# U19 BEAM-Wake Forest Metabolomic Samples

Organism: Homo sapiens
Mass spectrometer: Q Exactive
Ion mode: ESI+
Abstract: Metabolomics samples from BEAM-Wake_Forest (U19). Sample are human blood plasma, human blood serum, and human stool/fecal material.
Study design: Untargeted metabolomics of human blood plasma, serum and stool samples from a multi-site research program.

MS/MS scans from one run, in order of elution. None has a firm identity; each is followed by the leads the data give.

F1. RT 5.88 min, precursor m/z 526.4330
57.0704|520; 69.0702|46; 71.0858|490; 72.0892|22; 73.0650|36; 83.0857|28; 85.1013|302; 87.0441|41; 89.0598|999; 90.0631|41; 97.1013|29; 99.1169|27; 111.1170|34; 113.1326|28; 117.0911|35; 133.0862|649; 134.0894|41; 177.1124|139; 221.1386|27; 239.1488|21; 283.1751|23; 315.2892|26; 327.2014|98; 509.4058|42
Tentatively CCCCCCCCCCCCCOCCOCCOCCOCCOCCOCCOCCO or a related isomer (C27H56O8, [M+NH4]+). Likely class: Organooxygen compounds. (p = 0.69).
Peak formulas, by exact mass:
  509.4058 C27H57O8+ loss of NH3
  327.2014 C14H31O8+
  87.0441 C4H7O2+
  85.1013 C6H13+
  71.0858 C5H11+
  69.0702 C5H9+
  57.0704 C4H9+
Candidates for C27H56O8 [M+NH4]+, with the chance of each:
  CCCCCCCCCCCCCOCCOCCOCCOCCOCCOCCOCCO: 0.69
  CC(C)CCCCCCCCCCOCCOCCOCCOCCOCCOCCOCCO: 0.04
  none of these: 0.27

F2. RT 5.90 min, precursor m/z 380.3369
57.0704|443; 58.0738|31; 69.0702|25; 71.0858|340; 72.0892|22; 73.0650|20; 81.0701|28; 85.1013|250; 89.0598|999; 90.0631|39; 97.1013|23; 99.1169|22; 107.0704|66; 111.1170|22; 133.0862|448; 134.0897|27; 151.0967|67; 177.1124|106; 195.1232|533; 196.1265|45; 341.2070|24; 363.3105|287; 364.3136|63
Likely 3,6,9,12-Tetraoxatetracosan-1-ol, CCCCCCCCCCCCOCCOCCOCCOCCO or a close isomer (C20H42O5, [M+NH4]+). Likely class: Organooxygen compounds. (p = 0.79).
Peak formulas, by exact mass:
  363.3105 C20H43O5+ loss of NH3
  195.1232 C8H19O5+
  151.0967 C6H15O4+
  107.0704 C4H11O3+
  85.1013 C6H13+
  71.0858 C5H11+
  57.0704 C4H9+
Candidates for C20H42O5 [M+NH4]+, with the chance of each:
  3,6,9,12-Tetraoxatetracosan-1-ol, CCCCCCCCCCCCOCCOCCOCCOCCO: 0.79
  2-[2-[2-[2-(5-methylundecoxy)ethoxy]ethoxy]ethoxy]ethanol, CCCCCCC(C)CCCCOCCOCCOCCOCCO: 0.05
  none of these: 0.16

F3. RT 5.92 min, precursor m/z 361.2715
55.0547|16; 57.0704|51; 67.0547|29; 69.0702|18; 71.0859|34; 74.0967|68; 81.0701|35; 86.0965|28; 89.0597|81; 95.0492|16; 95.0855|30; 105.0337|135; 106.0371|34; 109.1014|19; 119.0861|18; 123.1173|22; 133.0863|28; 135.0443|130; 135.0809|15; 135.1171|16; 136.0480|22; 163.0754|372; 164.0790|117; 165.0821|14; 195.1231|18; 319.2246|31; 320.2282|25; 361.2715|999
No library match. No formula scored well. Small ions: 133.0863 C6H13O3+, 123.1173 C9H15+, 109.1014 C8H13+, 95.0855 C7H11+, 89.0597 C4H9O2+, 86.0965 C5H12N+, 81.0701 C6H9+, 74.0967 C4H12N+, 71.0859 C5H11+, 67.0547 C5H7+, 57.0704 C4H9+.

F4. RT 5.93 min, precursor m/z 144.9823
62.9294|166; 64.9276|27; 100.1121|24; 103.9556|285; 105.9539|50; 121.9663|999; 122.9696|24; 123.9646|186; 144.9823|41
Likely inorganic or metal-containing ion. (p = 0.80)

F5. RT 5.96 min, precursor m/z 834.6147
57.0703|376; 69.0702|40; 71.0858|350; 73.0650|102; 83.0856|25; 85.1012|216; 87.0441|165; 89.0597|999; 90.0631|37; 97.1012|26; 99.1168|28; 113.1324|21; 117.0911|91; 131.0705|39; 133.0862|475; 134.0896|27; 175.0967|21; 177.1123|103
Ion C41H88NO15+, likely [M+NH4]+ of C41H84O15; structure open. Likely class: Organooxygen compounds. (p = 0.83).
Peak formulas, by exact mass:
  177.1123 C8H17O4+
  133.0862 C6H13O3+
  117.0911 C6H13O2+
  89.0597 C4H9O2+
  87.0441 C4H7O2+
  85.1012 C6H13+
  73.0650 C4H9O+
  71.0858 C5H11+
  57.0703 C4H9+
Candidates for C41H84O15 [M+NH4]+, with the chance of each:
  CCCCCCCCCCCCCOCCOCCOCCOCCOCCOCCOCCOCCOCCOCCOCCOCCOCCOCCO: 0.28
  CC(C)CCCCCCCCCCOCCOCCOCCOCCOCCOCCOCCOCCOCCOCCOCCOCCOCCOCCO: 0.06
  none of these: 0.66

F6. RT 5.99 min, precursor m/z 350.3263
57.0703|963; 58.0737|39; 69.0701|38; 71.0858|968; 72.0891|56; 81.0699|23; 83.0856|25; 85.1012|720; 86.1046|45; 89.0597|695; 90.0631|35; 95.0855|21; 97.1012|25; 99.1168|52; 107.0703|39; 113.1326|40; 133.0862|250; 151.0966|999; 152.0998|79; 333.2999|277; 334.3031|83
Tentatively 2-[2-(2-tridecoxyethoxy)ethoxy]ethanol, CCCCCCCCCCCCCOCCOCCOCCO or a related isomer (C19H40O4, [M+NH4]+). Likely class: Organooxygen compounds. (p = 0.58).
Peak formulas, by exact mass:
  333.2999 C19H41O4+ loss of NH3
  151.0966 C6H15O4+
  113.1326 C8H17+
  99.1168 C7H15+
  85.1012 C6H13+
  71.0858 C5H11+
  57.0703 C4H9+
Candidates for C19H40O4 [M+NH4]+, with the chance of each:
  2-[2-(2-tridecoxyethoxy)ethoxy]ethanol, CCCCCCCCCCCCCOCCOCCOCCO: 0.58
  2-[2-[2-(11-methyldodecoxy)ethoxy]ethoxy]ethanol, CC(C)CCCCCCCCCCOCCOCCOCCO: 0.07
  none of these: 0.35

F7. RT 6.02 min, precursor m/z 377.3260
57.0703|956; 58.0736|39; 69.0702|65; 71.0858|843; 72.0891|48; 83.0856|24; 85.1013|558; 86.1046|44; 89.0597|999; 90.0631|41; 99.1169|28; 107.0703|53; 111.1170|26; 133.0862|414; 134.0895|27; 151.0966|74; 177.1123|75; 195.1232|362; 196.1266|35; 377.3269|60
Tentatively 2-[2-[2-(2-tridecoxyethoxy)ethoxy]ethoxy]ethanol, CCCCCCCCCCCCCOCCOCCOCCOCCO or a related isomer (C21H44O5, [M+H]+). Likely class: Organooxygen compounds. (p = 0.58).
Peak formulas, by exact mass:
  377.3269 C21H45O5+ precursor
  195.1232 C8H19O5+
  151.0966 C6H15O4+
  107.0703 C4H11O3+
  85.1013 C6H13+
  71.0858 C5H11+
  69.0702 C5H9+
  57.0703 C4H9+
Candidates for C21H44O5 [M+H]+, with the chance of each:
  2-[2-[2-(2-tridecoxyethoxy)ethoxy]ethoxy]ethanol, CCCCCCCCCCCCCOCCOCCOCCOCCO: 0.58
  none of these: 0.42

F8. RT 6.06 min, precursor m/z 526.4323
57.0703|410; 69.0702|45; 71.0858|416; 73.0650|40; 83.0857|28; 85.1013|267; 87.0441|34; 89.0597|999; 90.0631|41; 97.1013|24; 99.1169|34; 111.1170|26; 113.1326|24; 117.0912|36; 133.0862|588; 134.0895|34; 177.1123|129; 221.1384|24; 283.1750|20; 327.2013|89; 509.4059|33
Tentatively CCCCCCCCCCCCCOCCOCCOCCOCCOCCOCCOCCO or a related isomer (C27H56O8, [M+NH4]+). Likely class: Organooxygen compounds. (p = 0.69).
Peak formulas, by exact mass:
  327.2013 C14H31O8+
  85.1013 C6H13+
  73.0650 C4H9O+
  71.0858 C5H11+
  69.0702 C5H9+
  57.0703 C4H9+
Candidates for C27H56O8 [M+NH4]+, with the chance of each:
  CCCCCCCCCCCCCOCCOCCOCCOCCOCCOCCOCCO: 0.69
  CC(C)CCCCCCCCCCOCCOCCOCCOCCOCCOCCOCCO: 0.04
  none of these: 0.27

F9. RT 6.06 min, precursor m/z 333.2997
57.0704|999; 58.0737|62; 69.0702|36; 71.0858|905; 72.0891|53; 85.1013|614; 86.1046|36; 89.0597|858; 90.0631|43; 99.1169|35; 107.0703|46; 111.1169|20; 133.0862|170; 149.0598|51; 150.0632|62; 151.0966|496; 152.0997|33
Tentatively 2-[2-(2-tridecoxyethoxy)ethoxy]ethanol, CCCCCCCCCCCCCOCCOCCOCCO or a related isomer (C19H40O4, [M+H]+). Likely class: Organooxygen compounds. (p = 0.65).
Peak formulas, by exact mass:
  151.0966 C6H15O4+
  107.0703 C4H11O3+
  85.1013 C6H13+
  71.0858 C5H11+
  57.0704 C4H9+
Candidates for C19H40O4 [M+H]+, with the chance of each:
  2-[2-(2-tridecoxyethoxy)ethoxy]ethanol, CCCCCCCCCCCCCOCCOCCOCCO: 0.65
  2-[2-[2-(11-methyldodecoxy)ethoxy]ethoxy]ethanol, CC(C)CCCCCCCCCCOCCOCCOCCO: 0.04
  none of these: 0.31

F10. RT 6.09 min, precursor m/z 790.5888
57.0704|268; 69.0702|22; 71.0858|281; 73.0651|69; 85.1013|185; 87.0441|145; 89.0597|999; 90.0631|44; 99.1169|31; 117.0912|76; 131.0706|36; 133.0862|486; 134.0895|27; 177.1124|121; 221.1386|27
Ion C39H84NO14+, likely [M+NH4]+ of C39H80O14; structure open. (p = 0.90).
Peak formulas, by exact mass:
  177.1124 C8H17O4+
  133.0862 C6H13O3+
  117.0912 C6H13O2+
  89.0597 C4H9O2+
  87.0441 C4H7O2+
  85.1013 C6H13+
  73.0651 C4H9O+
  71.0858 C5H11+
  57.0704 C4H9+
Candidates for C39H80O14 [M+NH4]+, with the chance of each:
  CCCCCCCCCCCCCOCCOCCOCCOCCOCCOCCOCCOCCOCCOCCOCCOCCOCCO: 0.26
  CC(C)CCCCCCCCCCOCCOCCOCCOCCOCCOCCOCCOCCOCCOCCOCCOCCOCCO: 0.05
  none of these: 0.69

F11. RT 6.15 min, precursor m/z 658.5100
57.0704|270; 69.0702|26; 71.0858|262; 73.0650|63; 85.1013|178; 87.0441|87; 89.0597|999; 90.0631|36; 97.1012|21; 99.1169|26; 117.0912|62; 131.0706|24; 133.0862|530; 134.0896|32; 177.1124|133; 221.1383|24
Tentatively C13-Alcohol-10-ethoxylate, CCCCCCCCCCCCCOCCOCCOCCOCCOCCOCCOCCOCCOCCOCCO or a related isomer (C33H68O11, [M+NH4]+). Likely class: Organooxygen compounds. (p = 0.53).
Peak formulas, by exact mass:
  177.1124 C8H17O4+
  133.0862 C6H13O3+
  117.0912 C6H13O2+
  89.0597 C4H9O2+
  87.0441 C4H7O2+
  85.1013 C6H13+
  73.0650 C4H9O+
  71.0858 C5H11+
  57.0704 C4H9+
Candidates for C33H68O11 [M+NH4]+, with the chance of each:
  C13-Alcohol-10-ethoxylate, CCCCCCCCCCCCCOCCOCCOCCOCCOCCOCCOCCOCCOCCOCCO: 0.38
  CC(C)CCCCCCCCCCOCCOCCOCCOCCOCCOCCOCCOCCOCCOCCO: 0.04
  none of these: 0.58

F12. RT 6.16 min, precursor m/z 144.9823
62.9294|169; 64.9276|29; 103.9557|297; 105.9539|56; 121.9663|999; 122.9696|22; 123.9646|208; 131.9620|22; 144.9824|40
Likely inorganic or metal-containing ion. (p = 0.80)

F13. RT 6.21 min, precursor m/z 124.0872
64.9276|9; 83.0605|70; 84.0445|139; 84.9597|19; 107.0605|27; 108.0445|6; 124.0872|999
Best ion formula, uncertain: C6H10N3+.

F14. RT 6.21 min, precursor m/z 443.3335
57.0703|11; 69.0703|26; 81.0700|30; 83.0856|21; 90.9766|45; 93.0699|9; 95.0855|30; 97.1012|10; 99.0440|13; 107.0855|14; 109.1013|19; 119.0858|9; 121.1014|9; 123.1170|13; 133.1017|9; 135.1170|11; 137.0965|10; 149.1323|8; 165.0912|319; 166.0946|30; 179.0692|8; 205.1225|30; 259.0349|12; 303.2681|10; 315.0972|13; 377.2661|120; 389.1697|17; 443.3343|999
Best ion formula, uncertain: C23H48NaO6+. This ion alone may not settle the call. (p = 0.69).
Peak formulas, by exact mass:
  443.3343 C23H48NaO6+ precursor
  165.0912 C10H13O2+
  123.1170 C9H15+
  109.1013 C8H13+
  107.0855 C8H11+
  99.0440 C5H7O2+
  95.0855 C7H11+
  83.0856 C6H11+
  81.0700 C6H9+
  69.0703 C5H9+

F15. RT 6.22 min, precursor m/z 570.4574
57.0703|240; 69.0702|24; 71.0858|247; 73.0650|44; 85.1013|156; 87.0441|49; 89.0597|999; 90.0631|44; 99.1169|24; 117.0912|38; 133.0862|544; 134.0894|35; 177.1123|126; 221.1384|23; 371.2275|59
Tentatively CCCCCCCCCCCCCOCCOCCOCCOCCOCCOCCOCCOCCO or a related isomer (C29H60O9, [M+NH4]+). Likely class: Organooxygen compounds. (p = 0.52).
Peak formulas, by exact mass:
  371.2275 C16H35O9+
  177.1123 C8H17O4+
  133.0862 C6H13O3+
  89.0597 C4H9O2+
  87.0441 C4H7O2+
  85.1013 C6H13+
  73.0650 C4H9O+
  71.0858 C5H11+
  57.0703 C4H9+
Candidates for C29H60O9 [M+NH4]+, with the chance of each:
  CCCCCCCCCCCCCOCCOCCOCCOCCOCCOCCOCCOCCO: 0.41
  CC(C)CCCCCCCCCCOCCOCCOCCOCCOCCOCCOCCOCCO: 0.10
  none of these: 0.49

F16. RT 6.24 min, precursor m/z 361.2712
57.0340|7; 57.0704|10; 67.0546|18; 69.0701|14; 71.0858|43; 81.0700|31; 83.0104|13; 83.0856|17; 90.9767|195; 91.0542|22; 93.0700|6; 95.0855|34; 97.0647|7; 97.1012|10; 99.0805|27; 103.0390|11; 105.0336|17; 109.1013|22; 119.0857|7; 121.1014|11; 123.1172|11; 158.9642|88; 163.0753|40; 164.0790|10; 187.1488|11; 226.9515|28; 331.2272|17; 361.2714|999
The ion is C21H38NaO3+. This ion alone may not settle the call.

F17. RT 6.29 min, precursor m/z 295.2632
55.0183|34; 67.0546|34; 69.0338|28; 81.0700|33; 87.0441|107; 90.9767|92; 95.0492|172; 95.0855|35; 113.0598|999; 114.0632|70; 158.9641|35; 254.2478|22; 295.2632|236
Ion C19H35O2+, likely [M+H]+ of C19H34O2; structure open. (p = 0.72).
Peak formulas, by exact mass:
  295.2632 C19H35O2+ precursor
  113.0598 C6H9O2+
  95.0492 C6H7O+
  87.0441 C4H7O2+

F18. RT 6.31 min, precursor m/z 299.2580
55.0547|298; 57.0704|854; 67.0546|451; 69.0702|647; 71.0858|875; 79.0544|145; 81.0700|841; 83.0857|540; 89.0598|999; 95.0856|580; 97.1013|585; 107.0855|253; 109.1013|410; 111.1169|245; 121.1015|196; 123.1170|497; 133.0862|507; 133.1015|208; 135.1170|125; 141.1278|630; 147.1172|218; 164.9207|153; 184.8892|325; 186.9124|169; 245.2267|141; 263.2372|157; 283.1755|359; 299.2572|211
Ion C18H35O3+, likely [M+H]+ of C18H34O3; structure open. (p = 0.79).
Peak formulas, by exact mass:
  299.2572 C18H35O3+ precursor
  263.2372 C18H31O+ loss of 2 H2O
  245.2267 C18H29+ loss of 3 H2O
  147.1172 C11H15+
  141.1278 C9H17O+
  135.1170 C10H15+
  133.1015 C10H13+
  123.1170 C9H15+
  121.1015 C9H13+
  111.1169 C8H15+
  109.1013 C8H13+
  107.0855 C8H11+
  97.1013 C7H13+
  95.0856 C7H11+
  83.0857 C6H11+
  81.0700 C6H9+
  79.0544 C6H7+
  71.0858 C5H11+
  69.0702 C5H9+
  67.0546 C5H7+
  57.0704 C4H9+
  55.0547 C4H7+
Candidates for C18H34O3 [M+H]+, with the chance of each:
  FA 18:1+1O, CCCCCCCCC1OC1CCCCCCCC(=O)O: 0.06
  10-Oxooctadecanoic acid, CCCCCCCCC(=O)CCCCCCCCC(=O)O: 0.04
  none of these: 0.90

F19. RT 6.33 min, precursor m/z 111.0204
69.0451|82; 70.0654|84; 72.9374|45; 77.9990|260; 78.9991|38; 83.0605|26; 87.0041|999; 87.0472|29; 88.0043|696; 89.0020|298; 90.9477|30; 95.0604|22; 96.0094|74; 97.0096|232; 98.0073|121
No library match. No formula scored well.
